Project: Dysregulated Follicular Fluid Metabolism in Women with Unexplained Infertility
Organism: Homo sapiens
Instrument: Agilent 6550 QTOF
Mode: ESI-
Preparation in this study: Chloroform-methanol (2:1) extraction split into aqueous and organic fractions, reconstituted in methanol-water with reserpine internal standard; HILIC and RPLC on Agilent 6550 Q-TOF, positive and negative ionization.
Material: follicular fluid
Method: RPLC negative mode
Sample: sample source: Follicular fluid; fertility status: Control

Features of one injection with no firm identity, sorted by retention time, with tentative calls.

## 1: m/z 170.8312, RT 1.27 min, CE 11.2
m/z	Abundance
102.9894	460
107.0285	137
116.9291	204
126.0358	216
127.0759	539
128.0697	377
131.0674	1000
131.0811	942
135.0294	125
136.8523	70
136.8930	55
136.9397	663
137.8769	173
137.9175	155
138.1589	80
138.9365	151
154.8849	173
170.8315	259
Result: No formula scored well. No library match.

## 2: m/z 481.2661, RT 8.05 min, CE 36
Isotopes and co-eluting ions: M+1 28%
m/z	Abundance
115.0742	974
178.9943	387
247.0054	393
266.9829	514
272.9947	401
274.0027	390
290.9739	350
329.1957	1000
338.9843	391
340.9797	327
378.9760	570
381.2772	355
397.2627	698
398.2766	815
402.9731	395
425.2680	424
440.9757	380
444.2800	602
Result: No formula scored well. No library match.

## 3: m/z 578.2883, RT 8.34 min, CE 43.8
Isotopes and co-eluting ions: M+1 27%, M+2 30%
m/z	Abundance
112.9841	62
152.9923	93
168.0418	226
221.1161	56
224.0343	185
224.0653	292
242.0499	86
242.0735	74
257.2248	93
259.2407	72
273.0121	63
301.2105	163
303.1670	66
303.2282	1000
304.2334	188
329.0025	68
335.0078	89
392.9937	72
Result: Candidate ion formulas, none certain: C25H44N3O12- (81% of fragment height). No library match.

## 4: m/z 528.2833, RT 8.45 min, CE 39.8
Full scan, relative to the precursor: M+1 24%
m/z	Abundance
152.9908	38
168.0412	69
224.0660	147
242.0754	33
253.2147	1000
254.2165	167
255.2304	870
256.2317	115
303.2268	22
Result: Candidate ion formulas, none certain: C23H48NO8P2- (92% of fragment height). Under C23H48NO8P2-: fragments: 255.2304 C16H31O2-, 253.2147 C16H29O2-, 168.0412 C4H11NO4P-. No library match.

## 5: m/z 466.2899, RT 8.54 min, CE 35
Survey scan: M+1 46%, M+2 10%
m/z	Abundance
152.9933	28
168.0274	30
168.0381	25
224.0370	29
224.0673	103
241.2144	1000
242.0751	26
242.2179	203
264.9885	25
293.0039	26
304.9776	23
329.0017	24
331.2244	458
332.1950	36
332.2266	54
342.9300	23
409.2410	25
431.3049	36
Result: Candidate ion formulas, none certain: C24H40N3O6- (56% of fragment height). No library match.

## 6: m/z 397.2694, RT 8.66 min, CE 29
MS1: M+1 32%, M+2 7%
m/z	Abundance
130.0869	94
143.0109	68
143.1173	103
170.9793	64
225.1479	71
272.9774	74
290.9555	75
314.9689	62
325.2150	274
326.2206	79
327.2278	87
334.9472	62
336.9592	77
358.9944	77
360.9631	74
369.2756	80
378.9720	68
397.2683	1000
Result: Neutral losses: CO to 369.2756. No formula scored well. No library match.

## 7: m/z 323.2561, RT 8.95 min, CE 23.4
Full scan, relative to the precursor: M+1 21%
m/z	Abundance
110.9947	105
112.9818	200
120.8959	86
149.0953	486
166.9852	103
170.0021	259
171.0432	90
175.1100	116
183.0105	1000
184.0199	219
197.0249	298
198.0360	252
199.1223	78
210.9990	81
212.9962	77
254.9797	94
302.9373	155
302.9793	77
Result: Best ion formula, uncertain: C20H35O3-. Some main peaks are unassigned, so the spectrum may be mixed.

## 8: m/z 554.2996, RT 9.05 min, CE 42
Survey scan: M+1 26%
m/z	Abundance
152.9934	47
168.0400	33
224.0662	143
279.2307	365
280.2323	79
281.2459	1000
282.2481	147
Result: No formula scored well. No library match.

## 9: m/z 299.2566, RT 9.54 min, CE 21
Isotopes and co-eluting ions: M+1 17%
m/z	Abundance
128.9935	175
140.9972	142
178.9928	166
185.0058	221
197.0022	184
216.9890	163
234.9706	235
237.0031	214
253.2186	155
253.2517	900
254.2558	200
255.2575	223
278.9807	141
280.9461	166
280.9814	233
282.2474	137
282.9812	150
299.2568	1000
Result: Best ion formula, uncertain: C18H35O3-. Some main peaks are unassigned, so the spectrum may be mixed.

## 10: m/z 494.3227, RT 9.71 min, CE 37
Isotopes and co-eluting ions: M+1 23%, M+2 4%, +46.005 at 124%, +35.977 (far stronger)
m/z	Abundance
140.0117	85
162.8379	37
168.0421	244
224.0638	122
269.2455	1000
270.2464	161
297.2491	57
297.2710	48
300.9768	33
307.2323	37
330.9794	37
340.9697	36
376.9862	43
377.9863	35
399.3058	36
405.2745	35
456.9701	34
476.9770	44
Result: Best ion formula, uncertain: C24H49NO7P-. Estimated probability 0.54.
Peak formulas, by exact mass: m/z 269.2455 C17H33O2-; m/z 168.0421 C4H11NO4P-

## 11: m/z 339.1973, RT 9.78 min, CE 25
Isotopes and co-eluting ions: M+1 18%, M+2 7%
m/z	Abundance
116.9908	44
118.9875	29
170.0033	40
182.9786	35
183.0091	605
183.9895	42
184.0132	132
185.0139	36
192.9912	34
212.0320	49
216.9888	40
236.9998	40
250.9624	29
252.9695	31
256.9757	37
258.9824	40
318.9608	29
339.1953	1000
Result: Best ion formula, uncertain: C19H31O3S-. This scan alone may not settle the call.

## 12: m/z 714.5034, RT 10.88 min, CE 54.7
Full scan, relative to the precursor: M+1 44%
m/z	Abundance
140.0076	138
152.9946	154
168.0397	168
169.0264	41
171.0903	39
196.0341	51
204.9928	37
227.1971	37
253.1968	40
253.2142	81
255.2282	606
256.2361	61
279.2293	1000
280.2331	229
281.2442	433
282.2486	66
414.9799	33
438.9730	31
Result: Best ion formula, uncertain: C39H73NO8P-. This spectrum alone may not be enough to confirm it.

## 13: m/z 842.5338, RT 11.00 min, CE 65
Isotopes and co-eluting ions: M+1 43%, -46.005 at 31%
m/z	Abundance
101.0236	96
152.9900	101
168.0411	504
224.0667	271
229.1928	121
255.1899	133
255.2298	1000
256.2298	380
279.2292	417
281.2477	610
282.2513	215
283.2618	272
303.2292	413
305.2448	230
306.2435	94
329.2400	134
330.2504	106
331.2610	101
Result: No formula scored well. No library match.

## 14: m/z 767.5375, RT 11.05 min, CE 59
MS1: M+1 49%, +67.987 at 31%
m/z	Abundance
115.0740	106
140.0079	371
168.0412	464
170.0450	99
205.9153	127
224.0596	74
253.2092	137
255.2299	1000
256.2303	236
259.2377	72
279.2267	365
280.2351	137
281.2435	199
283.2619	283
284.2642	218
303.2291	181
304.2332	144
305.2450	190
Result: Tentatively CCCCCC=CCC=CCC=CCC=CCCCC(=O)OC(COC(=O)CCCCCCCCCCCCCCC)COP(=O)(O)OCCN(C)C or a related isomer (C43H78NO8P, [M-H]-). The selected precursor is its M+1 isotope peak. Estimated probability 0.51.

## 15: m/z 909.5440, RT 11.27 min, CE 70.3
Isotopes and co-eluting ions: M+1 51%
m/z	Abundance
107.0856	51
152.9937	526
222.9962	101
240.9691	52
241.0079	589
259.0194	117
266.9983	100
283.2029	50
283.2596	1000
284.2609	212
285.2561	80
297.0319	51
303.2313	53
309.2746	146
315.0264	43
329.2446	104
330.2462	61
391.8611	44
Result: The ion is C49H82O13P-.

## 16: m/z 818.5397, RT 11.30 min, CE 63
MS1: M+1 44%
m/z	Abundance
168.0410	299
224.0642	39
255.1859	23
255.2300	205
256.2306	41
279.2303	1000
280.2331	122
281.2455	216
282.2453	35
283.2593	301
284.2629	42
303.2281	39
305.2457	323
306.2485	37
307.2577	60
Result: Best ion formula, uncertain: C44H82ClNO8P-. Estimated probability 0.54.
Peak formulas, by exact mass: m/z 305.2457 C20H33O2-; m/z 281.2455 C18H33O2-; m/z 279.2303 C18H31O2-; m/z 255.2300 C16H31O2-

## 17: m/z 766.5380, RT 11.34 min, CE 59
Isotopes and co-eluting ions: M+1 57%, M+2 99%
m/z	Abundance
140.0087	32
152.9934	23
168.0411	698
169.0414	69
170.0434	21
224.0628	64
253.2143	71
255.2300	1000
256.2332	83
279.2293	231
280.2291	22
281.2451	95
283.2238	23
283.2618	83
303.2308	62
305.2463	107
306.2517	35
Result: Tentatively CCCCCC=CCC=CCC=CCC=CCCCC(=O)OC(COC(=O)CCCCCCCCCCCCCCC)COP(=O)(O)OCCN(C)C or a related isomer (C43H78NO8P, [M-H]-). Estimated probability 0.52.
Possible structures for C43H78NO8P [M-H]- (probability): 0.08 CCCCCC=CCC=CCC=CCC=CCCCC(=O)OC(COC(=O)CCCCCCCCCCCCCCC)COP(=O)(O)OCCN(C)C; 0.05 CCCCCC=CCC=CCC=CCCCCCCC(=O)OCC(COP(=O)(O)OCCN(C)C)OC(=O)CCCCCCCC=CCCCCCC; 0.04 CCC=CCC=CCC=CCCCCCCCC(=O)OCC(COP(=O)(O)OCCN(C)C)OC(=O)CCCCCCCC=CCCCCCCCC; 0.83 none of these
Peak formulas, by exact mass: m/z 305.2463 C20H33O2-; m/z 303.2308 C20H31O2-; m/z 283.2618 C18H35O2-; m/z 281.2451 C18H33O2-; m/z 279.2293 C18H31O2-; m/z 255.2300 C16H31O2-; m/z 253.2143 C16H29O2-; m/z 168.0411 C4H11NO4P-

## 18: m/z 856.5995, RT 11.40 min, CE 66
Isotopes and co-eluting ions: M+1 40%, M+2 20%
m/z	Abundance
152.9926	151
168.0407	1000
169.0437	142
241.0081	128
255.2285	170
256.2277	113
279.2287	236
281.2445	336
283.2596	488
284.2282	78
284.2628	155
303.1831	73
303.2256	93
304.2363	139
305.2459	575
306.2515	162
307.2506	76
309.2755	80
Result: Best ion formula, uncertain: C47H87NO10P-. This spectrum alone may not be enough to confirm it.

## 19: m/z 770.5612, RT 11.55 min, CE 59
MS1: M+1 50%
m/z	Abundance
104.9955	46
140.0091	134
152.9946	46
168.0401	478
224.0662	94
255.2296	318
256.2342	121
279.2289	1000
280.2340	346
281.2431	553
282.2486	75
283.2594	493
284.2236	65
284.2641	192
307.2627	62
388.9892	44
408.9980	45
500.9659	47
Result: Best ion formula, uncertain: C43H81NO8P-. Another ion of the same compound would help confirm this.

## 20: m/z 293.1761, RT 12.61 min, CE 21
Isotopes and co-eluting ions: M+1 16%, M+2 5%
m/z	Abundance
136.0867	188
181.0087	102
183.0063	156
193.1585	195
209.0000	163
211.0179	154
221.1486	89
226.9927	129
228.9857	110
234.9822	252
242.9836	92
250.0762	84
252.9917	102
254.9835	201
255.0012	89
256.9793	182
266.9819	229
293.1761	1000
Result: No formula scored well. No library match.

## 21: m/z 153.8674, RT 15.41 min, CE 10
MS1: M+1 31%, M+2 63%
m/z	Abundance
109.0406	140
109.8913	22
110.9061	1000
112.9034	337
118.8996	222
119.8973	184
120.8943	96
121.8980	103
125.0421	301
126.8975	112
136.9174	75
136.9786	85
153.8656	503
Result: Likely inorganic or metal-containing ion. Estimated probability 0.80.
